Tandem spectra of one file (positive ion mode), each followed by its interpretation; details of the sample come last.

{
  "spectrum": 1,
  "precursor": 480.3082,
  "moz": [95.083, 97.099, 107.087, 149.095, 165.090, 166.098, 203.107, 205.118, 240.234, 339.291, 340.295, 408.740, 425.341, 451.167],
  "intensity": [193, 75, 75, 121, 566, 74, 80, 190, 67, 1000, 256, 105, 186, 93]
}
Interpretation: Tentative composition C23H47NO7P+. Elutes at 293 s.

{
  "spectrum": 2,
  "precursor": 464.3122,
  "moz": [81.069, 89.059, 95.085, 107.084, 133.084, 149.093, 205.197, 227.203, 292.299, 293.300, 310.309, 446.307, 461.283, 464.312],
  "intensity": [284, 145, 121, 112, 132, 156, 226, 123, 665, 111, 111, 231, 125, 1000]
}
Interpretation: Ion formula C23H47NO6P+; adduct and structure open. This scan alone may not settle the call. Elutes at 310 s.

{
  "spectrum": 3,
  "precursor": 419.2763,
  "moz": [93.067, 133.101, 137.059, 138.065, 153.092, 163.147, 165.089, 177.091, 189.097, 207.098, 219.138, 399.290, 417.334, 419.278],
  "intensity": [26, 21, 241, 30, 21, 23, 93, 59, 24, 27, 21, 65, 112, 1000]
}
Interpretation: Ion C23H40NaO5+, likely [M+Na]+ of C23H40O5; structure open. Another ion of the same compound would help confirm this. Elutes at 327 s.
Peak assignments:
133.101 C10H13+
137.059 C8H9O2+
163.147 C12H19+
165.089 C8H14NaO2+
177.091 C11H13O2+
207.098 C10H16NaO3+
219.138 C14H19O2+
419.278 C23H40NaO5+ precursor

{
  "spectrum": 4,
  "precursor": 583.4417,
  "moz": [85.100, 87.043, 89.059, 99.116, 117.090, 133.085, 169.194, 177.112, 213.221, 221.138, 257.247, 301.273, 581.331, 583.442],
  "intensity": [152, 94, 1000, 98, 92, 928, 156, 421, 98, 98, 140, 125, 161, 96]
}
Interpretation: [M+H]+ of C30H62O10; a weak lead is Polidocanol, CCCCCCCCCCCCOCCOCCOCCOCCOCCOCCOCCOCCOCCO or something close to it. Elutes at 334 s.
Peak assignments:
85.100 C6H13+
87.043 C4H7O2+
89.059 C4H9O2+
99.116 C7H15+
117.090 C6H13O2+
133.085 C6H13O3+
169.194 C12H25+
177.112 C8H17O4+
213.221 C14H29O+
221.138 C10H21O5+
257.247 C16H33O2+
301.273 C18H37O3+
583.442 C30H63O10+ precursor
Candidates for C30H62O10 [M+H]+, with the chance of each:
0.58 Polidocanol, CCCCCCCCCCCCOCCOCCOCCOCCOCCOCCOCCOCCOCCO
0.42 other

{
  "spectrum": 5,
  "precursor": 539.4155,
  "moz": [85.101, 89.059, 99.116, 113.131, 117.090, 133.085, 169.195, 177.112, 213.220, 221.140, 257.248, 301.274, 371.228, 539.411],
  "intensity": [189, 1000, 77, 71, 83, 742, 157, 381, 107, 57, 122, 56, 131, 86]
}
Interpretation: [M+H]+ of C28H58O9; a weak lead is Octaethylene glycol monododecyl ether, CCCCCCCCCCCCOCCOCCOCCOCCOCCOCCOCCOCCO or something close to it. Elutes at 335 s.
Peak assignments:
85.101 C6H13+
89.059 C4H9O2+
99.116 C7H15+
113.131 C8H17+
117.090 C6H13O2+
133.085 C6H13O3+
169.195 C12H25+
177.112 C8H17O4+
213.220 C14H29O+
539.411 C28H59O9+ precursor
Candidates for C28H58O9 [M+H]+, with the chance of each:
0.50 Octaethylene glycol monododecyl ether, CCCCCCCCCCCCOCCOCCOCCOCCOCCOCCOCCOCCO
0.50 other

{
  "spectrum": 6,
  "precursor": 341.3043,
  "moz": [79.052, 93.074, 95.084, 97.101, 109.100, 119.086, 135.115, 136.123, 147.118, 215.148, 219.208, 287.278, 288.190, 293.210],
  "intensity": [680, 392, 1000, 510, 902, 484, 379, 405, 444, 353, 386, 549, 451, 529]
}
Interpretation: Tentative composition C21H41O3+. Some main peaks are unassigned, so the spectrum may be mixed. Elutes at 343 s.

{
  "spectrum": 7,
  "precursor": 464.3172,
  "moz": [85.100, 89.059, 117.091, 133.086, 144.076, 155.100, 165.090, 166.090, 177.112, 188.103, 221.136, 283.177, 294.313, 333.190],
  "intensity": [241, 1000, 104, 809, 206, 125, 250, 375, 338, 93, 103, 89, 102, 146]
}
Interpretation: Fragments with one fitting formula: 144.076 C5H10N3O2+, 133.086 C6H13O3+, 117.091 C6H13O2+, 85.100 C6H13+. Possible markers: 133.086 (polyethylene glycol unit). Elutes at 351 s.

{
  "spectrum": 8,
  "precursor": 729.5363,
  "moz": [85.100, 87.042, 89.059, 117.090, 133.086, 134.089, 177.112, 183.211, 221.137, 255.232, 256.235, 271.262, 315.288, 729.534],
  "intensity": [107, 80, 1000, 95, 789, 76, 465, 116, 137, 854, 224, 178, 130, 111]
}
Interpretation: Ion C37H77O13+, likely [M+H]+ of C37H76O13; structure open. Likely class: Organooxygen compounds. Elutes at 355 s.
Peak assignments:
85.100 C6H13+
89.059 C4H9O2+
117.090 C6H13O2+
133.086 C6H13O3+
177.112 C8H17O4+
183.211 C13H27+
221.137 C10H21O5+
271.262 C17H35O2+
315.288 C19H39O3+
729.534 C37H77O13+ precursor
Candidates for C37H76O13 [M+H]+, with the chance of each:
0.30 CCCCCCCCCCCCCOCCOCCOCCOCCOCCOCCOCCOCCOCCOCCOCCOCCO
0.70 other

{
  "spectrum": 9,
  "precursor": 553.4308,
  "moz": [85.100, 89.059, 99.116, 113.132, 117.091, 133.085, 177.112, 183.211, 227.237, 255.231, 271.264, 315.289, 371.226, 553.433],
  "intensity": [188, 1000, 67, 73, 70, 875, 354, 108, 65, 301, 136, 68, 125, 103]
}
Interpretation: Ion C29H61O9+, likely [M+H]+ of C29H60O9; structure open. Likely class: Organooxygen compounds. Elutes at 358 s.
Peak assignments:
85.100 C6H13+
89.059 C4H9O2+
99.116 C7H15+
113.132 C8H17+
117.091 C6H13O2+
133.085 C6H13O3+
177.112 C8H17O4+
183.211 C13H27+
227.237 C15H31O+
255.231 C16H31O2+
315.289 C19H39O3+
371.226 C16H35O9+
553.433 C29H61O9+ precursor
Candidates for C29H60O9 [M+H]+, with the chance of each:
0.28 CCCCCCCCCCCCCOCCOCCOCCOCCOCCOCCOCCOCCO
0.72 other

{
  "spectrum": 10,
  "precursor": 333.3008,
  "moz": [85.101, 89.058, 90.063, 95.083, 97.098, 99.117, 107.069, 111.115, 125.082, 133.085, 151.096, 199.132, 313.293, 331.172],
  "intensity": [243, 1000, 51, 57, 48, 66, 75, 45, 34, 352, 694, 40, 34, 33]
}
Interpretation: Tentative composition C19H41O4+. This scan alone may not settle the call. Elutes at 363 s.
Peak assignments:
85.101 C6H13+
99.117 C7H15+
107.069 C4H11O3+
151.096 C6H15O4+
Candidates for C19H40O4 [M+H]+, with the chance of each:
0.24 2-[2-(2-tridecoxyethoxy)ethoxy]ethanol, CCCCCCCCCCCCCOCCOCCOCCO
0.05 2-[2-[2-(11-methyldodecoxy)ethoxy]ethoxy]ethanol, CC(C)CCCCCCCCCCOCCOCCOCCO
0.04 2-[2-(2-tridecan-5-yloxyethoxy)ethoxy]ethanol, CCCCCCCCC(CCCC)OCCOCCOCCO
0.03 2-[2-(2-tridecan-6-yloxyethoxy)ethoxy]ethanol, CCCCCCCC(CCCCC)OCCOCCOCCO
0.03 2-[2-[2-(2-pentyloctoxy)ethoxy]ethoxy]ethanol, CCCCCCC(CCCCC)COCCOCCOCCO
0.61 other

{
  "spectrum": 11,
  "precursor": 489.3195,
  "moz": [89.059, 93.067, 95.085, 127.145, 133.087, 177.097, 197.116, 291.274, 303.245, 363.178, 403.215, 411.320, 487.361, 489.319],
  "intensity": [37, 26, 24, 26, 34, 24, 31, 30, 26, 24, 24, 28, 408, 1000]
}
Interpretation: Fragments with one fitting formula: 95.085 C7H11+, 89.059 C4H9O2+. Elutes at 367 s.

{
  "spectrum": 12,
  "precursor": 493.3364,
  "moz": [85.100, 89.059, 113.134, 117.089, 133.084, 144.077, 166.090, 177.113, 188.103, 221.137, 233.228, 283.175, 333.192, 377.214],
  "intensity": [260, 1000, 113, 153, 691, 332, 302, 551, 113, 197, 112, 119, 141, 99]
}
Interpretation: Fragments with one fitting formula: 89.059 C4H9O2+, 85.100 C6H13+. Possible markers: 89.059 (polyethylene glycol unit). Elutes at 372 s.

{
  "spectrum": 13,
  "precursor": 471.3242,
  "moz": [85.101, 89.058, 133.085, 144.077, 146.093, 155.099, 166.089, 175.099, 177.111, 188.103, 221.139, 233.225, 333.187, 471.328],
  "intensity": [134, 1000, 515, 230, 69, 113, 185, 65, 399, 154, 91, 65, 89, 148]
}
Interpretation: Fragments with one fitting formula: 133.085 C6H13O3+, 85.101 C6H13+. Possible markers: 133.085 (polyethylene glycol unit). Elutes at 373 s.

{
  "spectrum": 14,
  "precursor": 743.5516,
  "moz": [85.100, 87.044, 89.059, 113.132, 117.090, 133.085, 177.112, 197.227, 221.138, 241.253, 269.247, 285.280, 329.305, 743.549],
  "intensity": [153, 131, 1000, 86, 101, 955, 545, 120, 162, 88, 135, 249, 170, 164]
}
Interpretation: [M+H]+ of C38H78O13; a weak lead is CCCCCCCCCCCCCCOCCOCCOCCOCCOCCOCCOCCOCCOCCOCCOCCOCCO or something close to it. Elutes at 377 s.
Peak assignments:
85.100 C6H13+
87.044 C4H7O2+
89.059 C4H9O2+
113.132 C8H17+
117.090 C6H13O2+
133.085 C6H13O3+
177.112 C8H17O4+
221.138 C10H21O5+
269.247 C17H33O2+
329.305 C20H41O3+
743.549 C38H79O13+ precursor
Candidates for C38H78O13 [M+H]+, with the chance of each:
0.38 CCCCCCCCCCCCCCOCCOCCOCCOCCOCCOCCOCCOCCOCCOCCOCCOCCO
0.62 other

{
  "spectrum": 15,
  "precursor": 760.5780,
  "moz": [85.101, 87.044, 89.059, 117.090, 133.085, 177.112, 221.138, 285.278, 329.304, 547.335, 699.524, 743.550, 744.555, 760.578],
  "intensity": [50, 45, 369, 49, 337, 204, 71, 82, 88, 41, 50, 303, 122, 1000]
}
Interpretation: [M+NH4]+ of C38H78O13; a weak lead is CCCCCCCCCCCCCCOCCOCCOCCOCCOCCOCCOCCOCCOCCOCCOCCOCCO or something close to it. Likely class: Organooxygen compounds. Elutes at 377 s.
Peak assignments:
85.101 C6H13+
87.044 C4H7O2+
89.059 C4H9O2+
117.090 C6H13O2+
133.085 C6H13O3+
177.112 C8H17O4+
221.138 C10H21O5+
285.278 C18H37O2+
329.304 C20H41O3+
699.524 C36H75O12+ (C2H7NO lost)
743.550 C38H79O13+ (NH3 lost)
760.578 C38H82NO13+ precursor
Candidates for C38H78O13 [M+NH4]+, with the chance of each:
0.34 CCCCCCCCCCCCCCOCCOCCOCCOCCOCCOCCOCCOCCOCCOCCOCCOCCO
0.66 other

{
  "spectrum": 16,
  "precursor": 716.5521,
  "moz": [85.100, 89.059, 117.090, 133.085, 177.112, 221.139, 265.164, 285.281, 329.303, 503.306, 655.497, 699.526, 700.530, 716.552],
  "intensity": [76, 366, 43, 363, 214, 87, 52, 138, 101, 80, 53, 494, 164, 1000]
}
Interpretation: Ion formula C36H78NO12+; adduct and structure open. Elutes at 378 s.
Peak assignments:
85.100 C6H13+
89.059 C4H9O2+
117.090 C6H13O2+
133.085 C6H13O3+
177.112 C8H17O4+
265.164 C12H25O6+
329.303 C20H41O3+
503.306 C22H47O12+
655.497 C34H71O11+ (C2H7NO lost)
716.552 C36H78NO12+ precursor

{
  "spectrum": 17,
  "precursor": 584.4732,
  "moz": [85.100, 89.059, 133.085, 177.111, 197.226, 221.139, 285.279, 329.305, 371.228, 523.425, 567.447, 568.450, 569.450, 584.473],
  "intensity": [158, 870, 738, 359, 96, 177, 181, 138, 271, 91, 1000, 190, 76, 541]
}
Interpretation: Ion formula C30H66NO9+; adduct and structure open. Elutes at 382 s.
Peak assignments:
85.100 C6H13+
89.059 C4H9O2+
133.085 C6H13O3+
177.111 C8H17O4+
197.226 C14H29+
285.279 C18H37O2+
371.228 C16H35O9+
584.473 C30H66NO9+ precursor

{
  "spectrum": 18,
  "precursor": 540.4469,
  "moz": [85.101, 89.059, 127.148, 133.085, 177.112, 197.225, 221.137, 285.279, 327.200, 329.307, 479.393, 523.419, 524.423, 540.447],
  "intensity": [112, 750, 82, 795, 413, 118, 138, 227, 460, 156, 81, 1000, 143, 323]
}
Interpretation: [M+NH4]+ of C28H58O8; a weak lead is CCCCCCCCCCCCCCOCCOCCOCCOCCOCCOCCOCCO or something close to it. Elutes at 383 s.
Peak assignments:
85.101 C6H13+
127.148 C9H19+
197.225 C14H29+
285.279 C18H37O2+
327.200 C14H31O8+
479.393 C26H55O7+ (C2H7NO lost)
523.419 C28H59O8+ (NH3 lost)
540.447 C28H62NO8+ precursor
Candidates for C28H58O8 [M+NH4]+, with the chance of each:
0.51 CCCCCCCCCCCCCCOCCOCCOCCOCCOCCOCCOCCO
0.49 other

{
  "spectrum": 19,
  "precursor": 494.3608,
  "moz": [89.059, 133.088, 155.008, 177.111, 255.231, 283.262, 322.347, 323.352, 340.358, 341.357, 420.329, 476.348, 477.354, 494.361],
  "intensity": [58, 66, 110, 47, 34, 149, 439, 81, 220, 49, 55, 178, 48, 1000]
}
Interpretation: Ion formula C25H53NO6P+; adduct and structure open. Elutes at 391 s.

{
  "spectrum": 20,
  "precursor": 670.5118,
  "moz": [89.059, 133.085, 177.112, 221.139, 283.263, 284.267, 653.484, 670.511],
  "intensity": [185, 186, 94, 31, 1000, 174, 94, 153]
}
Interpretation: [M+NH4]+ of C34H68O11; a weak lead is CCCCCCCCCCCCCCCC(=O)OCCOCCOCCOCCOCCOCCOCCOCCOCCO or something close to it. Likely class: Fatty Acyls. Elutes at 402 s.
Peak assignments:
89.059 C4H9O2+
133.085 C6H13O3+
177.112 C8H17O4+
283.263 C18H35O2+
670.511 C34H72NO11+ precursor
Candidates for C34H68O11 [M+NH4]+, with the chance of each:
0.41 CCCCCCCCCCCCCCCC(=O)OCCOCCOCCOCCOCCOCCOCCOCCOCCO
0.59 other

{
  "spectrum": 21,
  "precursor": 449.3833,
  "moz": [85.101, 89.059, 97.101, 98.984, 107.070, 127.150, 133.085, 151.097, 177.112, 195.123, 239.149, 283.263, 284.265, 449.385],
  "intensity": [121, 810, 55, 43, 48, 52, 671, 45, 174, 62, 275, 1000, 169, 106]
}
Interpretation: Ion formula C25H53O6+; adduct and structure open. Elutes at 409 s.
Peak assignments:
85.101 C6H13+
97.101 C7H13+
107.070 C4H11O3+
195.123 C8H19O5+
239.149 C10H23O6+
449.385 C25H53O6+ precursor

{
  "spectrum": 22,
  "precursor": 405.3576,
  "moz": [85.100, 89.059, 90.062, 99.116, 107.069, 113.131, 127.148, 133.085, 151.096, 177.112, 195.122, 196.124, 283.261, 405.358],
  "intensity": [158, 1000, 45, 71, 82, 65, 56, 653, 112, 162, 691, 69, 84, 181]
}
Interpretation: [M+H]+ of C23H48O5; a weak lead is 2-[2-[2-(2-pentadecoxyethoxy)ethoxy]ethoxy]ethanol, CCCCCCCCCCCCCCCOCCOCCOCCOCCO or something close to it. Elutes at 411 s.
Peak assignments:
99.116 C7H15+
107.069 C4H11O3+
127.148 C9H19+
151.096 C6H15O4+
195.122 C8H19O5+
405.358 C23H49O5+ precursor
Candidates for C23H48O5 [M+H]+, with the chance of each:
0.68 2-[2-[2-(2-pentadecoxyethoxy)ethoxy]ethoxy]ethanol, CCCCCCCCCCCCCCCOCCOCCOCCOCCO
0.32 other

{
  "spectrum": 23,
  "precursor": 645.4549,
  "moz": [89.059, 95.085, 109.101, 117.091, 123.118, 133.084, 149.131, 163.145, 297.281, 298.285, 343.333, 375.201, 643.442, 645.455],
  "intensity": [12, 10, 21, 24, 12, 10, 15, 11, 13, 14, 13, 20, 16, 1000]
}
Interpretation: Tentative composition C33H66NaO10+. Another ion of the same compound would help confirm this. Elutes at 419 s.

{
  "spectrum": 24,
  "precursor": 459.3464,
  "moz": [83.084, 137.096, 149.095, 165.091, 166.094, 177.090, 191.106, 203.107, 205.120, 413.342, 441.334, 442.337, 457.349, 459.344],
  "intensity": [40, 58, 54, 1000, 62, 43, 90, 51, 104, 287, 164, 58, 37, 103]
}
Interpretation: Ion C29H47O4+, likely [M+H]+ of C29H46O4; structure open. Elutes at 421 s.
Peak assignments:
137.096 C9H13O+
149.095 C10H13O+
165.091 C10H13O2+
177.090 C11H13O2+
191.106 C12H15O2+
441.334 C29H45O3+ (H2O lost)
459.344 C29H47O4+ precursor

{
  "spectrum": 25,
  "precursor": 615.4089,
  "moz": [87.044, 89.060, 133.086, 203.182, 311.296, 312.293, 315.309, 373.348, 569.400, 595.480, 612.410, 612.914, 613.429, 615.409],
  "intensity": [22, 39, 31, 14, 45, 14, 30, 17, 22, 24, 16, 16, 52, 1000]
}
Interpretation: Fragments with one fitting formula: 133.086 C6H13O3+, 89.060 C4H9O2+, 87.044 C4H7O2+. Possible markers: 133.086 (polyethylene glycol unit), 89.060 (polyethylene glycol unit). Elutes at 428 s.

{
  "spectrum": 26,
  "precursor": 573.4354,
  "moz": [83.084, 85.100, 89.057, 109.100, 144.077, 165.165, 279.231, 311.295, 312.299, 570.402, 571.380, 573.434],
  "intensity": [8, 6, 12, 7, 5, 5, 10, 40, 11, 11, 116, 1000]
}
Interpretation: Tentative composition C32H61O8+. Another ion of the same compound would help confirm this. Elutes at 428 s.

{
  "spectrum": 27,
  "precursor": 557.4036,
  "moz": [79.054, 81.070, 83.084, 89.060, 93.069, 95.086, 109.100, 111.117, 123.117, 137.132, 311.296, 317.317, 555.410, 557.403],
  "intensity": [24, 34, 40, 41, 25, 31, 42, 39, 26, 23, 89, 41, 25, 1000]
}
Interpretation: Fragments with one fitting formula: 137.132 C10H17+, 123.117 C9H15+, 109.100 C8H13+, 93.069 C7H9+, 89.060 C4H9O2+, 81.070 C6H9+, 79.054 C6H7+. Possible markers: 89.060 (polyethylene glycol unit). Elutes at 429 s.

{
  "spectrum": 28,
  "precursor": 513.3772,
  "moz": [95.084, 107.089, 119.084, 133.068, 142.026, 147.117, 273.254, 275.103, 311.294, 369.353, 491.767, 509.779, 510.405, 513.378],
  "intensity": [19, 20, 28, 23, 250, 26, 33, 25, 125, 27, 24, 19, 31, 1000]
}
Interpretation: Fragments with one fitting formula: 147.117 C11H15+. Elutes at 430 s.

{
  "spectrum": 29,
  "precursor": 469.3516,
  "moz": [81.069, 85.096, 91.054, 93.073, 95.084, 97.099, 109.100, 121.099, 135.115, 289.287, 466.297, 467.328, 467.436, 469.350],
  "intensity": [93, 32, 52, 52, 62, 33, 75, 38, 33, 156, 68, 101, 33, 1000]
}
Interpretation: Tentative composition C27H49O6+. Elutes at 431 s.

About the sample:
Organism: Homo sapiens
Acquired on: maXis
Extract: 90% ethanol
Material: feces (swab extract)
Project: AMG 500 09202016
Tags: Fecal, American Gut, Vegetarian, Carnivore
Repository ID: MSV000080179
